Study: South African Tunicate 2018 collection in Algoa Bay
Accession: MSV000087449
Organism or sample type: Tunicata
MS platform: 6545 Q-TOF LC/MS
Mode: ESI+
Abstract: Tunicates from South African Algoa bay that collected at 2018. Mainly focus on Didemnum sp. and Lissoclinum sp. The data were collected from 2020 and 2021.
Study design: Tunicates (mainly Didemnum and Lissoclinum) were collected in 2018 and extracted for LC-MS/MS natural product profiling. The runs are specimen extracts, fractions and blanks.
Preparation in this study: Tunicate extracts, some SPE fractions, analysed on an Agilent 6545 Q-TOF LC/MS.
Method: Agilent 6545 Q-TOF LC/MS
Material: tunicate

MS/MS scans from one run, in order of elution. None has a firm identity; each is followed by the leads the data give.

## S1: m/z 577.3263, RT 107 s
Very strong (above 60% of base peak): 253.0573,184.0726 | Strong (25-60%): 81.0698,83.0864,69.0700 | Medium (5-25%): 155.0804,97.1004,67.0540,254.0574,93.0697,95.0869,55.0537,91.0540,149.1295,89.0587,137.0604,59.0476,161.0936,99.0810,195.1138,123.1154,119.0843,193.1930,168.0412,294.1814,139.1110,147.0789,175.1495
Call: Fragments with one fitting formula: 137.0604 C8H9O2+, 99.0810 C6H11O+, 97.1004 C7H13+, 93.0697 C7H9+, 91.0540 C7H7+, 89.0587 C4H9O2+, 83.0864 C6H11+, 81.0698 C6H9+, 69.0700 C5H9+, 67.0540 C5H7+, 55.0537 C4H7+. Formula: undetermined. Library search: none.

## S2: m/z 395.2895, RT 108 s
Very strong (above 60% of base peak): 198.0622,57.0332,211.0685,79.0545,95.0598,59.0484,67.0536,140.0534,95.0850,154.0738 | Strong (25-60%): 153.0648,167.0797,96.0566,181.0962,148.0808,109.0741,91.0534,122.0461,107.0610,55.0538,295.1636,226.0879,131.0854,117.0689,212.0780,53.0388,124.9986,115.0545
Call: Fragments with one fitting formula: 131.0854 C10H11+, 115.0545 C9H7+, 95.0850 C7H11+, 95.0598 C5H7N2+, 91.0534 C7H7+, 79.0545 C6H7+, 67.0536 C5H7+, 59.0484 C3H7O+, 57.0332 C3H5O+, 55.0538 C4H7+, 53.0388 C4H5+. Often a marker: 91.0534 (benzyl or tropylium); isomers are possible. Formula: undetermined. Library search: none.

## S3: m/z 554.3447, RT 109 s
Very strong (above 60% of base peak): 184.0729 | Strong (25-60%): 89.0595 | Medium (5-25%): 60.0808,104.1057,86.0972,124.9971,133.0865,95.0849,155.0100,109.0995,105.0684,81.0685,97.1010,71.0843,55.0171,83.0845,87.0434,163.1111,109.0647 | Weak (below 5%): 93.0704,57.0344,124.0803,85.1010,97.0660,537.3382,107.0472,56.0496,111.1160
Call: A weak lead: PC 18:0;O, C26H52NO9P, [M+H]+. (p = 0.74).
Peak assignments: 55.0171 C3H3O+; 56.0496 C3H6N+; 57.0344 C3H5O+; 60.0808 C3H10N+; 83.0845 C6H11+; 85.1010 C6H13+; 86.0972 C5H12N+; 87.0434 C4H7O2+; 89.0595 C4H9O2+; 93.0704 C7H9+; 95.0849 C7H11+; 97.1010 C7H13+; 109.0647 C7H9O+; 111.1160 C8H15+; 133.0865 C6H13O3+; 155.0100 C3H8O5P+; 163.1111 C11H15O+; 184.0729 C5H15NO4P+

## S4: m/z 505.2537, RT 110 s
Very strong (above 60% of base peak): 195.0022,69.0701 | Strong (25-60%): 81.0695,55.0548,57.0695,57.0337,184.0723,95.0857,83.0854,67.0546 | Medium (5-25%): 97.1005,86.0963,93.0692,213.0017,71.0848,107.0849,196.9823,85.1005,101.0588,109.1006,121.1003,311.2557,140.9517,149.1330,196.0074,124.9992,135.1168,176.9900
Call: Fragments with one fitting formula: 149.1330 C11H17+, 135.1168 C10H15+, 121.1003 C9H13+, 109.1006 C8H13+, 107.0849 C8H11+, 97.1005 C7H13+, 95.0857 C7H11+, 93.0692 C7H9+, 86.0963 C5H12N+, 85.1005 C6H13+, 83.0854 C6H11+, 81.0695 C6H9+, 71.0848 C5H11+, 69.0701 C5H9+, 67.0546 C5H7+, 57.0695 C4H9+, 57.0337 C3H5O+, 55.0548 C4H7+. Formula: undetermined. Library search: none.

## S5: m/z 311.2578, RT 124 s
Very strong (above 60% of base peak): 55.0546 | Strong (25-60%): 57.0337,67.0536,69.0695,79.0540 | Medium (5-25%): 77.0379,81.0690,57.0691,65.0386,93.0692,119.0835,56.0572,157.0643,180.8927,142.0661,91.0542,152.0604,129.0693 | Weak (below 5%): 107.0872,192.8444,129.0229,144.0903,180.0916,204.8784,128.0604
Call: Ion C19H35O3+, likely [M+H]+ of C19H34O3; structure open. (p = 0.80).
Peak assignments: 55.0546 C4H7+; 57.0337 C3H5O+; 57.0691 C4H9+; 65.0386 C5H5+; 67.0536 C5H7+; 69.0695 C5H9+; 77.0379 C6H5+; 79.0540 C6H7+; 81.0690 C6H9+; 91.0542 C7H7+; 93.0692 C7H9+; 129.0693 C10H9+

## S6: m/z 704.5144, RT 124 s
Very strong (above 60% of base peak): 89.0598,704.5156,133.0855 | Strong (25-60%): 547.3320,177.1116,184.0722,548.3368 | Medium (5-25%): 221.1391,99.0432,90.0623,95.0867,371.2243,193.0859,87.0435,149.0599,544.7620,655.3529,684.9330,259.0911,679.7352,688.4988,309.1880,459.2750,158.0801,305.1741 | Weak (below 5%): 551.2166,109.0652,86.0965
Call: Tentative composition C34H74NO13+. (p = 0.57).
Possible structures for C34H70O13 [M+NH4]+ (probability): CCCCCCCCCCOCCOCCOCCOCCOCCOCCOCCOCCOCCOCCOCCOCCO, p=0.10; other, p=0.90
Peak assignments: 87.0435 C4H7O2+; 89.0598 C4H9O2+; 99.0432 C5H7O2+; 109.0652 C7H9O+; 133.0855 C6H13O3+; 149.0599 C9H9O2+; 158.0801 C7H12NO3+; 177.1116 C8H17O4+; 184.0722 C9H12O4+•; 193.0859 C11H13O3+; 221.1391 C10H21O5+; 305.1741 C18H25O4+; 547.3320 C24H51O13+; 704.5156 precursor

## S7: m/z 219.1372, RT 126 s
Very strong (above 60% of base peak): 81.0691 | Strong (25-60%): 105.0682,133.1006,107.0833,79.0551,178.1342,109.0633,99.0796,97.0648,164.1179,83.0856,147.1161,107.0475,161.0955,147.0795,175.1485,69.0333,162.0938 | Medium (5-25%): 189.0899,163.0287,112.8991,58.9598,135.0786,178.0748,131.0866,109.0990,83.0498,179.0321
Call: Tentative composition C14H19O2+. (p = 0.56).
Peak assignments: 69.0333 C4H5O+; 79.0551 C6H7+; 81.0691 C6H9+; 83.0498 C5H7O+; 83.0856 C6H11+; 97.0648 C6H9O+; 99.0796 C6H11O+; 133.1006 C10H13+; 147.0795 C10H11O+; 147.1161 C11H15+; 161.0955 C11H13O+; 175.1485 C13H19+; 178.1342 C12H18O+•; 189.0899 C12H13O2+

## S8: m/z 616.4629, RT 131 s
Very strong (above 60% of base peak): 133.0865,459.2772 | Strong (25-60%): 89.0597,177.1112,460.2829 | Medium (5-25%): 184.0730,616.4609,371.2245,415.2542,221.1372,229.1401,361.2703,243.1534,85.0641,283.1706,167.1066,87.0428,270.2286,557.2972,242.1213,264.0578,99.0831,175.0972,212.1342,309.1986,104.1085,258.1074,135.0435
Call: Tentative composition C30H66NO11+. (p = 0.78).
Possible structures for C30H62O11 [M+NH4]+ (probability): CCCCCCCCCCOCCOCCOCCOCCOCCOCCOCCOCCOCCOCCO, p=0.29; CCCCCCC(CCC)OCCOCCOCCOCCOCCOCCOCCOCCOCCOCCO, p=0.04; CCCCCCCCCCCCOOCCOCCOCCOCCOCCOCCOCCOCCOCCO, p=0.03; other, p=0.64
Peak assignments: 85.0641 C5H9O+; 89.0597 C4H9O2+; 133.0865 C6H13O3+; 135.0435 C8H7O2+; 167.1066 C10H15O2+; 175.0972 C8H15O4+; 177.1112 C8H17O4+; 184.0730 C9H12O4+•; 221.1372 C10H21O5+; 283.1706 C19H23O2+; 415.2542 C18H39O10+; 459.2772 C20H43O11+; 616.4609 precursor

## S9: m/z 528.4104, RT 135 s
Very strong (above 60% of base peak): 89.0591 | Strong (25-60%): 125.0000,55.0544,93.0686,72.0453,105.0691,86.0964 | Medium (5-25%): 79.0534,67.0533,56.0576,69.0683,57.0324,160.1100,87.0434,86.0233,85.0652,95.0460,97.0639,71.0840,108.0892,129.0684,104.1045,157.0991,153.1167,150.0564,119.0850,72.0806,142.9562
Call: Tentative composition C26H58NO9+. (p = 0.57).
Peak assignments: 55.0544 C4H7+; 67.0533 C5H7+; 79.0534 C6H7+; 85.0652 C5H9O+; 87.0434 C4H7O2+; 89.0591 C4H9O2+; 97.0639 C6H9O+; 105.0691 C8H9+; 119.0850 C9H11+

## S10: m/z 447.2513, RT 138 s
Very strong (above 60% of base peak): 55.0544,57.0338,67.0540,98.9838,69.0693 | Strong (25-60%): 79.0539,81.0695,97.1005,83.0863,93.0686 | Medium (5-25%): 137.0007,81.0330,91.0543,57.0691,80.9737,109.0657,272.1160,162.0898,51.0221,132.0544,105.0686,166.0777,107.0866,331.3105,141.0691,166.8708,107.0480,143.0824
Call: Fragments with one fitting formula: 141.0691 C11H9+, 97.1005 C7H13+, 91.0543 C7H7+, 83.0863 C6H11+, 81.0695 C6H9+, 79.0539 C6H7+, 69.0693 C5H9+, 67.0540 C5H7+, 57.0691 C4H9+, 57.0338 C3H5O+, 55.0544 C4H7+, 51.0221 C4H3+. Often a marker: 91.0543 (benzyl or tropylium); isomers are possible. Formula: undetermined. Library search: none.

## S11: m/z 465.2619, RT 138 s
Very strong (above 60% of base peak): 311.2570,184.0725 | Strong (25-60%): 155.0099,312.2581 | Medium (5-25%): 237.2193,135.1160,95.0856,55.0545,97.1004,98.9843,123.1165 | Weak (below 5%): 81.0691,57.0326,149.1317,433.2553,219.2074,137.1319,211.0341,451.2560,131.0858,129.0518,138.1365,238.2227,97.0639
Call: Fragments with one fitting formula: 135.1160 C10H15+, 123.1165 C9H15+, 97.1004 C7H13+, 95.0856 C7H11+, 55.0545 C4H7+. Formula: undetermined. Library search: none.

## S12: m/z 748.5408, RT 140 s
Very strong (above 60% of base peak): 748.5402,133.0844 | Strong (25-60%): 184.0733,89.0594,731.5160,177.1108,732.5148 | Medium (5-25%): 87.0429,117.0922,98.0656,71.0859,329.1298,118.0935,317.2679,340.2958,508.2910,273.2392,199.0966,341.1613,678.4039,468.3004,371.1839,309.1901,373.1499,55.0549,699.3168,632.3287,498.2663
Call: Neutral losses: NH3 to 731.5160. Fragments with one fitting formula: 89.0594 C4H9O2+, 71.0859 C5H11+, 55.0549 C4H7+. Often a marker: 89.0594 (polyethylene glycol unit); isomers are possible. Formula: undetermined. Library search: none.

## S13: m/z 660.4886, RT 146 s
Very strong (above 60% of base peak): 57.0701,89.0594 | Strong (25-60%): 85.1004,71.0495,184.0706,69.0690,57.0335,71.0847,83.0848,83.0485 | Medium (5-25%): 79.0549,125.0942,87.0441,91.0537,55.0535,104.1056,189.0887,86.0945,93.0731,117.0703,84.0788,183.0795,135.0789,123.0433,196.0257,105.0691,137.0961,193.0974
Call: Fragments with one fitting formula: 137.0961 C9H13O+, 117.0703 C9H9+, 105.0691 C8H9+, 91.0537 C7H7+, 89.0594 C4H9O2+, 87.0441 C4H7O2+, 85.1004 C6H13+, 83.0848 C6H11+, 79.0549 C6H7+, 71.0847 C5H11+, 71.0495 C4H7O+, 69.0690 C5H9+, 57.0701 C4H9+, 57.0335 C3H5O+, 55.0535 C4H7+. Often a marker: 91.0537 (benzyl or tropylium), 89.0594 (polyethylene glycol unit); isomers are possible. Formula: undetermined. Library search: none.

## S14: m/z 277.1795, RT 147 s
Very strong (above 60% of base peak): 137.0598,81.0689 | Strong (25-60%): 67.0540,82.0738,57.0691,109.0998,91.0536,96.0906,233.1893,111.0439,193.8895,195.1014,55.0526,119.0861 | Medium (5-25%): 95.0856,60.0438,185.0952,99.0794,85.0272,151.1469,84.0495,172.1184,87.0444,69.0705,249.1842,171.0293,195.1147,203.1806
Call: Tentative composition C17H25O3+. (p = 0.89).
Peak assignments: 57.0691 C4H9+; 67.0540 C5H7+; 69.0705 C5H9+; 81.0689 C6H9+; 87.0444 C4H7O2+; 91.0536 C7H7+; 95.0856 C7H11+; 99.0794 C6H11O+; 111.0439 C6H7O2+; 119.0861 C9H11+; 137.0598 C8H9O2+; 195.1014 C11H15O3+; 233.1893 C16H25O+; 249.1842 C16H25O2+

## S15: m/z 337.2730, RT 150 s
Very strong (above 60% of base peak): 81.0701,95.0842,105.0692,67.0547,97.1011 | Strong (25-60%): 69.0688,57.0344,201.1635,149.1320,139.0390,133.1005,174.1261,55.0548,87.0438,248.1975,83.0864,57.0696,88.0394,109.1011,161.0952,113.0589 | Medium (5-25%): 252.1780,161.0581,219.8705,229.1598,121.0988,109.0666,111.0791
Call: A weak lead: MG 18:2, C21H38O4, [M+H-H2O]+. (p = 0.57).
Peak assignments: 55.0548 C4H7+; 57.0344 C3H5O+; 57.0696 C4H9+; 67.0547 C5H7+; 81.0701 C6H9+; 83.0864 C6H11+; 87.0438 C4H7O2+; 97.1011 C7H13+; 105.0692 C8H9+; 109.1011 C8H13+; 113.0589 C6H9O2+; 133.1005 C10H13+; 139.0390 C7H7O3+; 149.1320 C11H17+; 161.0952 C11H13O+

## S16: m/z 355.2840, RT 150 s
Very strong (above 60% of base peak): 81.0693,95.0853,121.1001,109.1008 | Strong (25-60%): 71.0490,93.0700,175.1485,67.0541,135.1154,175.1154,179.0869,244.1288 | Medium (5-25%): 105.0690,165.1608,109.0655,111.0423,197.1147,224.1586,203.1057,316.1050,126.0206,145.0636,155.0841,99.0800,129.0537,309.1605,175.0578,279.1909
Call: Composition C21H39O4+; not identified further.

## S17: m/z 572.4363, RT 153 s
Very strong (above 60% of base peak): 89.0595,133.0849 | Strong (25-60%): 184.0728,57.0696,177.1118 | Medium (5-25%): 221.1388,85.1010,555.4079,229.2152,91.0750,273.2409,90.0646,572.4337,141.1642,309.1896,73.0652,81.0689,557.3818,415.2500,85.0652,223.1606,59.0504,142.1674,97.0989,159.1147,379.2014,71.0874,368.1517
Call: Neutral losses: NH3 to 555.4079. Fragments with one fitting formula: 141.1642 C10H21+, 91.0750 C4H11O2+, 89.0595 C4H9O2+, 85.1010 C6H13+, 85.0652 C5H9O+, 73.0652 C4H9O+, 57.0696 C4H9+. Often a marker: 89.0595 (polyethylene glycol unit); isomers are possible. Formula: undetermined. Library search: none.

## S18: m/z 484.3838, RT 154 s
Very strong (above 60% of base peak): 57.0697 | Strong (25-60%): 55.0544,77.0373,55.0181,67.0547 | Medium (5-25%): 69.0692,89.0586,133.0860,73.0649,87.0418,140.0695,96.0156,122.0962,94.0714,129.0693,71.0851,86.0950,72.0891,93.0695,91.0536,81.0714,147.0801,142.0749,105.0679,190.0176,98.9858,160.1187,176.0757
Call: Tentative composition C24H54NO8+. This scan alone may not settle the call. (p = 0.72).
Possible structures for C24H50O8 [M+NH4]+ (probability): CCCCCCCCCCOCCOCCOCCOCCOCCOCCOCCO, p=0.28; CCCCCCCCCCC(O)COCCOCCOCCOCCOCCOCCO, p=0.03; other, p=0.69
Peak assignments: 55.0181 C3H3O+; 55.0544 C4H7+; 57.0697 C4H9+; 67.0547 C5H7+; 69.0692 C5H9+; 71.0851 C5H11+; 73.0649 C4H9O+; 91.0536 C7H7+; 93.0695 C7H9+; 129.0693 C10H9+; 133.0860 C6H13O3+; 147.0801 C10H11O+

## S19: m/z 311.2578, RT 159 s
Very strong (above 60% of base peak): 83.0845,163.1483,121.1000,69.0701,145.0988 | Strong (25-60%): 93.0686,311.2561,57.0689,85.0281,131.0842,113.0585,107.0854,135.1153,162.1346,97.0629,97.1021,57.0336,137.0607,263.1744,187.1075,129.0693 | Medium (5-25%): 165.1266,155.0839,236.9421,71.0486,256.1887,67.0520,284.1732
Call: Composition C19H35O3+; not identified further.
